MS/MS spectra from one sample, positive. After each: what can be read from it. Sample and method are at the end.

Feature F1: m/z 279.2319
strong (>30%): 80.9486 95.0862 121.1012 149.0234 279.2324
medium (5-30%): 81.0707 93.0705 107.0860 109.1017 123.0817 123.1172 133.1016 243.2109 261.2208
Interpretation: Losses from the precursor: 2 H2O to 243.2109. Composition C18H31O2+; not identified further. Class: Fatty Acyls. (p = 1.00). Retention time: 1087 s. Energy setting: 25.

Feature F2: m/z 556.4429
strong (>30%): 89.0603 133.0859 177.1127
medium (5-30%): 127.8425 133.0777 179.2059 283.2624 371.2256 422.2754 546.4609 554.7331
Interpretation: Best ion formula, uncertain: C28H62NO9+. This spectrum alone may not be enough to confirm it. (p = 0.83). Retention time: 1085 s. Energy setting: 25.
Chance of each structure for C28H58O9 [M+NH4]+: 0.52 Octaethylene glycol monododecyl ether, CCCCCCCCCCCCOCCOCCOCCOCCOCCOCCOCCOCCO | 0.48 not listed

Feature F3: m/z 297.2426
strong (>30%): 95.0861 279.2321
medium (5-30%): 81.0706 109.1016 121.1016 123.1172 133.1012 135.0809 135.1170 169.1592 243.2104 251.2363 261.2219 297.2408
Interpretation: Losses from the precursor: 2 H2O to 261.2219. Composition C18H33O3+; not identified further. (p = 1.00). Retention time: 1099 s. Energy setting: 25.

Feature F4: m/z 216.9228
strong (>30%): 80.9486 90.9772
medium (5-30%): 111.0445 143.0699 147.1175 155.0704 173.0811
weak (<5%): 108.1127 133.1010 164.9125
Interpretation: Probably not a sample metabolite as such: salt cluster ion, C2H2O4ClNa4+. (p = 0.97). Retention time: 1108 s. Energy setting: 25.

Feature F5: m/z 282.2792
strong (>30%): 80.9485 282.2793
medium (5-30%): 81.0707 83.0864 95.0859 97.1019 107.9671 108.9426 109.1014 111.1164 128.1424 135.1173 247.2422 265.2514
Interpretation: Losses from the precursor: H2O + NH3 to 247.2422. Composition C18H36NO+; not identified further. Retention time: 1093 s. Energy setting: 25.

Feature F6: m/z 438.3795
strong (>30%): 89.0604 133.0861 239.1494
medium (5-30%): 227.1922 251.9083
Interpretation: Best ion formula, uncertain: C23H52NO6+. (p = 0.64). Retention time: 1098 s. Energy setting: 25.
Chance of each structure for C23H48O6 [M+NH4]+: 0.23 2-[2-[2-[2-(2-tridecoxyethoxy)ethoxy]ethoxy]ethoxy]ethanol, CCCCCCCCCCCCCOCCOCCOCCOCCOCCO | 0.77 not listed

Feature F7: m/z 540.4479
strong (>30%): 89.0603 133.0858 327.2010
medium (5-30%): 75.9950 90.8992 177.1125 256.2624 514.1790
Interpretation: [M+NH4]+ of C28H58O8; a weak lead is CCCCCCCCCCCCCCOCCOCCOCCOCCOCCOCCOCCO or something close to it. Class: Organooxygen compounds. (p = 0.58). Retention time: 1100 s. Energy setting: 25.
Chance of each structure for C28H58O8 [M+NH4]+: 0.58 CCCCCCCCCCCCCCOCCOCCOCCOCCOCCOCCOCCO | 0.42 not listed

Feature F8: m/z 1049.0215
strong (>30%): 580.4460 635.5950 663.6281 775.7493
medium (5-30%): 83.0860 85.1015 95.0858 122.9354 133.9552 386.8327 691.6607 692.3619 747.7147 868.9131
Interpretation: Best ion formula, uncertain: C67H134NO6+. A better scan would help confirm this. Retention time: 1090 s. Energy setting: 25.

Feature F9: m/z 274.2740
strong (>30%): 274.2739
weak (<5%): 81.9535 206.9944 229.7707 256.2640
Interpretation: Losses from the precursor: H2O to 256.2640. Best ion formula, uncertain: C16H36NO2+. Retention time: 1101 s. Energy setting: 25.

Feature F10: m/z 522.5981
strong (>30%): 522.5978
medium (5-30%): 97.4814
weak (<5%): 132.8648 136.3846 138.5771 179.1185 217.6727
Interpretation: Best ion formula, uncertain: C36H76N+. A better scan would help confirm this. Retention time: 1115 s. Energy setting: 25.

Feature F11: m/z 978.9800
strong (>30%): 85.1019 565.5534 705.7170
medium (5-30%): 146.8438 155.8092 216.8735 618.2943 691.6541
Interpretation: Best ion formula, uncertain: C63H128NO5+. Retention time: 1088 s. Energy setting: 25.

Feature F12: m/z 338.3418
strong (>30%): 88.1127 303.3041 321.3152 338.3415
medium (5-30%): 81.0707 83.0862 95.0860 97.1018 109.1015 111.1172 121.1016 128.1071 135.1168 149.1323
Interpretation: C22H44NO+; most likely C22H43NO as [M+H]+. No structure assigned. (p = 0.96). Retention time: 1088 s. Energy setting: 25.

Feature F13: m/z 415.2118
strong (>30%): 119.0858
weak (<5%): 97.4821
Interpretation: Best ion formula, uncertain: C24H31O6+. (p = 0.59). Retention time: 1099 s. Energy setting: 25.
Chance of each structure for C24H30O6 [M+H]+: 0.28 Dimethyldibenzylidene sorbitol, Cc1ccc(C2OC3COC(c4ccc(C)c(C)c4)OC3C(C(O)CO)O2)cc1C | 0.04 CCc1ccc(C2OC3COC(c4ccc(CC)cc4)OC3C(C(O)CO)O2)cc1 | 0.68 not listed

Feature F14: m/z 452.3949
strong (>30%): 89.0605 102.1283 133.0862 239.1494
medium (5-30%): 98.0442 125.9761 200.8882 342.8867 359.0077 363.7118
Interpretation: Best ion formula, uncertain: C24H54NO6+. (p = 0.85). Retention time: 1113 s. Energy setting: 25.

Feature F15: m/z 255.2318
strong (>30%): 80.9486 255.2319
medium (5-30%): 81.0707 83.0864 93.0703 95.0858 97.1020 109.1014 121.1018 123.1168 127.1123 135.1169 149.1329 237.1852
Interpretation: Composition C16H31O2+; not identified further. (p = 0.98) The spectrum may be mixed. Retention time: 1105 s. Energy setting: 25.
Chance of each structure for C16H30O2 [M+H]+: 0.08 11Z-Tetradecenyl acetate, CCC=CCCCCCCCCCCOC(C)=O | 0.06 16-Hexadecanolide, O=C1CCCCCCCCCCCCCCCO1 | 0.86 not listed

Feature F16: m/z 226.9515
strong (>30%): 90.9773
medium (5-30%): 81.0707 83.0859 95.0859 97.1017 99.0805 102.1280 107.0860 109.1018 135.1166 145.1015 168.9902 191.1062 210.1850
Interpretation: Probably not a sample metabolite as such: salt cluster ion, C3HO4F3Na3+. A better scan would help confirm this. (p = 0.95) The spectrum may be mixed. Retention time: 1095 s. Energy setting: 25.

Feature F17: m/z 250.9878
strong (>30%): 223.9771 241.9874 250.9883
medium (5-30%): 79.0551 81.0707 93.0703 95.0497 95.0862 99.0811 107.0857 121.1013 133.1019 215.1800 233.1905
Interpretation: Losses from the precursor: HCN to 223.9771. By mass alone: 95.0497 C6H7O+. Formula: undetermined. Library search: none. The spectrum may be mixed. Retention time: 1095 s. Energy setting: 25.

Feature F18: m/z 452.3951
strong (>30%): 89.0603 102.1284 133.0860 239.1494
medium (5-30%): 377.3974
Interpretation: Best ion formula, uncertain: C24H54NO6+. (p = 0.85). Retention time: 1087 s. Energy setting: 25.

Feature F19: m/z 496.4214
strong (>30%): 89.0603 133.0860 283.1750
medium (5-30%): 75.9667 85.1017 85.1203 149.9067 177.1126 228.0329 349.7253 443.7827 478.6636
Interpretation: Best ion formula, uncertain: C26H58NO7+. This spectrum alone may not be enough to confirm it. Retention time: 1112 s. Energy setting: 25.

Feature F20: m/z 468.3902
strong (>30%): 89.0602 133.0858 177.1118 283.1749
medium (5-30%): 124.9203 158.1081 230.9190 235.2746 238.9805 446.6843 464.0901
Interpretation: Best ion formula, uncertain: C24H54NO7+. A better scan would help confirm this. Retention time: 1102 s. Energy setting: 25.

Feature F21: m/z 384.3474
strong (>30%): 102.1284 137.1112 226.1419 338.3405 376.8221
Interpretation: Best ion formula, uncertain: C23H46NO3+. Retention time: 1112 s. Energy setting: 25.

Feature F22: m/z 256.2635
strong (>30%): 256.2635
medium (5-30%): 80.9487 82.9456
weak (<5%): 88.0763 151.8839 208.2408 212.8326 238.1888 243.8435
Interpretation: Best ion formula, uncertain: C16H34NO+. This ion alone may not settle the call. Retention time: 1108 s. Energy setting: 25.

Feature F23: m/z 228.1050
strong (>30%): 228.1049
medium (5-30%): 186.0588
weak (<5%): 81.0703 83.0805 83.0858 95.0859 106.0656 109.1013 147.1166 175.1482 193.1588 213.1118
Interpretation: Losses from the precursor: C3H6 to 186.0588. By mass alone: 109.1013 C8H13+, 106.0656 C7H8N+, 95.0859 C7H11+, 83.0858 C6H11+, 81.0703 C6H9+. Formula: undetermined. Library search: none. Retention time: 1089 s. Energy setting: 25.

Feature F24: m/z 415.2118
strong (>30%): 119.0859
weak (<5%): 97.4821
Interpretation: Composition C24H31O6+; not identified further. A better scan would help confirm this. (p = 0.95). Retention time: 1119 s. Energy setting: 25.
Chance of each structure: 0.25 Schizandrin, COc1cc2c(c(OC)c1OC)-c1c(cc(OC)c(OC)c1OC)CC(C)(O)C(C)C2 as [M+H-H2O]+ | 0.03 Dimethyldibenzylidene sorbitol, Cc1ccc(C2OC3COC(c4ccc(C)c(C)c4)OC3C(C(O)CO)O2)cc1C as [M+H]+ | 0.03 CCc1ccc(C2OC3COC(c4ccc(CC)cc4)OC3C(C(O)CO)O2)cc1 as [M+H]+ | 0.69 not listed

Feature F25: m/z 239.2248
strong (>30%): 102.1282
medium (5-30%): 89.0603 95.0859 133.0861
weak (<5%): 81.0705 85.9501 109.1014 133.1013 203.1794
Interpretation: By mass alone: 102.1282 C6H16N+. Formula: undetermined. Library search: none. The spectrum may be mixed. Retention time: 1100 s. Energy setting: 25.

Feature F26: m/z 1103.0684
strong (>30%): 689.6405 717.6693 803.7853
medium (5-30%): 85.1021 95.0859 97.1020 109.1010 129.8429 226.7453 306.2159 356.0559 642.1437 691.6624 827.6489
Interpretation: Best ion formula, uncertain: C71H140NO6+. A better scan would help confirm this. Retention time: 1097 s. Energy setting: 25.

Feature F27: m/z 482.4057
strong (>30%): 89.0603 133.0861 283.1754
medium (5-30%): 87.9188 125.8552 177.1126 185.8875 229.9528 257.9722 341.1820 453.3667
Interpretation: [M+NH4]+ of C25H52O7; a weak lead is CCCCCCCCCCCCCOCCOCCOCCOCCOCCOCCO or something close to it. Class: Organooxygen compounds. (p = 0.52). Retention time: 1086 s. Energy setting: 25.
Chance of each structure for C25H52O7 [M+NH4]+: 0.31 CCCCCCCCCCCCCOCCOCCOCCOCCOCCOCCO | 0.69 not listed

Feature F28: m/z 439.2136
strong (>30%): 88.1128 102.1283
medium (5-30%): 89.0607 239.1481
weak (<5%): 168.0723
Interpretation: By mass alone: 102.1283 C6H16N+, 89.0607 C4H9O2+, 88.1128 C5H14N+. Formula: undetermined. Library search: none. Retention time: 1113 s. Energy setting: 25.

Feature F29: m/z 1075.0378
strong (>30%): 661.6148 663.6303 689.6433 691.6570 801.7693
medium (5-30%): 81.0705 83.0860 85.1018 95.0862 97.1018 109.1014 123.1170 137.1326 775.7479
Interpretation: Best ion formula, uncertain: C69H136NO6+. (p = 0.86). Retention time: 1088 s. Energy setting: 25.

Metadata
Sample origin: Homo sapiens
MS platform: Thermo Q Exactive Orbitrap
Method: positive ion mode
Extract: methanol-chloroform lipid extraction
Strain: RCC4
Genotype: STBD1 knockdown (shSTBD1)
Material: renal cancer cells
Medium: DMEM with 10% fetal bovine serum
Project: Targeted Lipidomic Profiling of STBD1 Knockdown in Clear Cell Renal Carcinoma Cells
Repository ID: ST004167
